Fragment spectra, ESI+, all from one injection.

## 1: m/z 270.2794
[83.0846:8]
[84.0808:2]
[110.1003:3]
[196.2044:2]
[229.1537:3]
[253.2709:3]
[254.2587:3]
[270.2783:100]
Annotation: Ion formula probably C17H36NO+. RT = 8.1 min.
Peaks:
270.2783: C17H36NO+ precursor
196.2044: C13H26N+ (loss of C4H10O)
84.0808: C5H10N+
83.0846: C6H11+
Possible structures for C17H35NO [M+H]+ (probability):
4-(4-heptyl-4-methylpiperidin-1-yl)butan-1-ol, CCCCCCCC1(C)CCN(CCCCO)CC1: 0.13
N-heptadecylidenehydroxylamine, CCCCCCCCCCCCCCCCC=NO: 0.06
not listed: 0.81

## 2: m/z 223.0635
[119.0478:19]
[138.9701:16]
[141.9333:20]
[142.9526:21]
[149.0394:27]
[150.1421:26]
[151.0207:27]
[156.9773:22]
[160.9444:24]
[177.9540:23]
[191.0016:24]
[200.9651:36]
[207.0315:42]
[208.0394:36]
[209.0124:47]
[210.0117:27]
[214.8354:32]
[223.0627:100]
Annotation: Ion formula probably C9H19S3+. This scan alone may not settle the call. Some main peaks are unassigned, so the spectrum may be mixed. RT = 8.1 min

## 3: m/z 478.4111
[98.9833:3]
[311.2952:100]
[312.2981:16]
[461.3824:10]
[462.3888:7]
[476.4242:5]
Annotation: Ion formula C26H56NO6+; adduct and structure open. Some main peaks are unassigned, so the spectrum may be mixed. RT = 8.1 min

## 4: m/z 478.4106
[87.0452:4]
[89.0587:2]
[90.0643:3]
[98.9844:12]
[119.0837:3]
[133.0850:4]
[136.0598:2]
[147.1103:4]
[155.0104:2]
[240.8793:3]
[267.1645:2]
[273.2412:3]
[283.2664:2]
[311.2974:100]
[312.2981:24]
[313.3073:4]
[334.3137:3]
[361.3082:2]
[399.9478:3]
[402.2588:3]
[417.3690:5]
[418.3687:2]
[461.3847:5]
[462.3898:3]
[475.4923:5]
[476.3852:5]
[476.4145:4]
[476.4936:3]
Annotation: Ion formula C26H56NO6+; adduct and structure open. Some main peaks are unassigned, so the spectrum may be mixed. RT = 8.2 min

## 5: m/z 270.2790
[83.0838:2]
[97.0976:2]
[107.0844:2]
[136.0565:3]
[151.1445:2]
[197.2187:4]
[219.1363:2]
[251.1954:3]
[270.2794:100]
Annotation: Ion formula probably C17H36NO+. RT = 8.2 min

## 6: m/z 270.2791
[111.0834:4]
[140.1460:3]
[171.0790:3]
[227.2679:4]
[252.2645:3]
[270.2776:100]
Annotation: Ion formula probably C17H36NO+. RT = 8.2 min

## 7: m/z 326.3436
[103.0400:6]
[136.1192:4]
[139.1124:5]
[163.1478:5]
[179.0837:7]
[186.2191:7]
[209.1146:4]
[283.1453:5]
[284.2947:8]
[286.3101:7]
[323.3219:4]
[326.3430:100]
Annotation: Ion formula probably C21H44NO+. This scan alone may not settle the call. RT = 8.3 min

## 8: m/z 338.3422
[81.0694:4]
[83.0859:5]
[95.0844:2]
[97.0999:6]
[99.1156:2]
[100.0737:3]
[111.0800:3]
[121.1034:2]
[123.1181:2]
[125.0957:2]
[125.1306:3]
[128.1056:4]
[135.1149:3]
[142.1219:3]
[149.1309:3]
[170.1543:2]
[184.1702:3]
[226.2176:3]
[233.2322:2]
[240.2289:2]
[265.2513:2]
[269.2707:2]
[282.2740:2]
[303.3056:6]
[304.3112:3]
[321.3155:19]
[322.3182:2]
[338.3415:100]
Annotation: A weak lead: FA 22:1 amide, C22H43NO, [M+H]+. RT = 8.4 min.
Peaks:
338.3415: C22H44NO+ precursor
321.3155: C22H41O+ (loss of NH3)
303.3056: C22H39+ (loss of H2O + NH3)
265.2513: C18H33O+ (loss of C4H11N)
184.1702: C11H22NO+
170.1543: C10H20NO+
142.1219: C8H16NO+
125.0957: C8H13O+
111.0800: C7H11O+
99.1156: C7H15+
95.0844: C7H11+
83.0859: C6H11+
81.0694: C6H9+

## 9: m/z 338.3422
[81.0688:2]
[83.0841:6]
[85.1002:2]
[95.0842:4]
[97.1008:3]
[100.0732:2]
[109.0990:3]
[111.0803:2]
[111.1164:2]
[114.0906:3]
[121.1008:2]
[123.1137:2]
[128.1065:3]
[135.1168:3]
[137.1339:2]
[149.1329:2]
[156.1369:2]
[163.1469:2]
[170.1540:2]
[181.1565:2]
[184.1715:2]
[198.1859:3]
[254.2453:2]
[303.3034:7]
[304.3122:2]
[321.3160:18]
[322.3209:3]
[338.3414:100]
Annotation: A weak lead: FA 22:1 amide, C22H43NO, [M+H]+. RT = 8.4 min.
Peaks:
338.3414: C22H44NO+ precursor
321.3160: C22H41O+ (loss of NH3)
303.3034: C22H39+ (loss of H2O + NH3)
198.1859: C12H24NO+
170.1540: C10H20NO+
163.1469: C12H19+
156.1369: C9H18NO+
149.1329: C11H17+
135.1168: C10H15+
128.1065: C7H14NO+
121.1008: C9H13+
114.0906: C6H12NO+
111.1164: C8H15+
111.0803: C7H11O+
97.1008: C7H13+
85.1002: C6H13+
81.0688: C6H9+

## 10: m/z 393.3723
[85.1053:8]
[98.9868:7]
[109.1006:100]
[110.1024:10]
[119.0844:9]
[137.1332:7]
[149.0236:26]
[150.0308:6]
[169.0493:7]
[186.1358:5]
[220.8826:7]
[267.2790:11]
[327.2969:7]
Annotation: Ion formula probably C26H49O2+. This scan alone may not settle the call. RT = 8.4 min.
Peaks:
137.1332: C10H17+
119.0844: C9H11+
109.1006: C8H13+

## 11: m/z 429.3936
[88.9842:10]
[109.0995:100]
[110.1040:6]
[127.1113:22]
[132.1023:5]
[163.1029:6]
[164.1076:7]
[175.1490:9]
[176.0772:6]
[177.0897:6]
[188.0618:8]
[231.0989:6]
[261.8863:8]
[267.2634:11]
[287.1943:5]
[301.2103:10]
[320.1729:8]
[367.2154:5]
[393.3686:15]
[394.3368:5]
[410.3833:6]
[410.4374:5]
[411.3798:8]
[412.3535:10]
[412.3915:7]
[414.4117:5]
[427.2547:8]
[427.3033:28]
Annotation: Ion formula C26H53O4+; adduct and structure open. This scan alone may not settle the call. Some main peaks are unassigned, so the spectrum may be mixed. RT = 8.4 min

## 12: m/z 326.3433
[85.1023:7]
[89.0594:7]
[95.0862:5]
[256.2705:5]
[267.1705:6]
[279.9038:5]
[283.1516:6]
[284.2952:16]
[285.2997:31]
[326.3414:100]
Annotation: Ion formula probably C21H44NO+. This scan alone may not settle the call. RT = 8.4 min

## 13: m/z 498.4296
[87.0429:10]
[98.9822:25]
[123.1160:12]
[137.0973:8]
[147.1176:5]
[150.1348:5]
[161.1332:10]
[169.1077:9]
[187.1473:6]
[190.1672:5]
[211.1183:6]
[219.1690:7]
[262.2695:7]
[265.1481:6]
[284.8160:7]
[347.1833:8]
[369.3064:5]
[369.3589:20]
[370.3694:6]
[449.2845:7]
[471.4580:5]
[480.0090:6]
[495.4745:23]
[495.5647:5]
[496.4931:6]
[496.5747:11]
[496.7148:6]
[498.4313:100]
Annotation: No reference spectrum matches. No confident formula. Low-mass fragments fit 169.1077 C7H13N4O+, 123.1160 C9H15+, 87.0429 C4H7O2+. RT = 8.4 min

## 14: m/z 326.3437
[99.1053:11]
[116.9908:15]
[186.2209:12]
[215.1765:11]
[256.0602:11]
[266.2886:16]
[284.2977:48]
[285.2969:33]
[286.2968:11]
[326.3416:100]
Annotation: Ion formula probably C21H44NO+. This scan alone may not settle the call. RT = 8.4 min

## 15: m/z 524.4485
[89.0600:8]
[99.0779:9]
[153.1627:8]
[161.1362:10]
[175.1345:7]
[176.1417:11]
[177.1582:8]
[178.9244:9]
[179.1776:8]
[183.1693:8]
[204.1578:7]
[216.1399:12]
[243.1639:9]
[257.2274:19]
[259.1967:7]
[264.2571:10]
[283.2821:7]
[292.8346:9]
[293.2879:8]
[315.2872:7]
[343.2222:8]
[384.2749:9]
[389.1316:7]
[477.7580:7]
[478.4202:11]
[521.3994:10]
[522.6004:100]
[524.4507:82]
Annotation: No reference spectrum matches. No confident formula. Low-mass fragments fit 153.1627 C11H21+, 89.0600 C4H9O2+. RT = 8.6 min

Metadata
Source: Homo sapiens
MS platform: maXis
Study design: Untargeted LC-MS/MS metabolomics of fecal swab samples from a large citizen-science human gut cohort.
Clinical group: healthy
Extract: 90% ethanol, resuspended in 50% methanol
Material: feces
Study: AmericanGut3K dataset
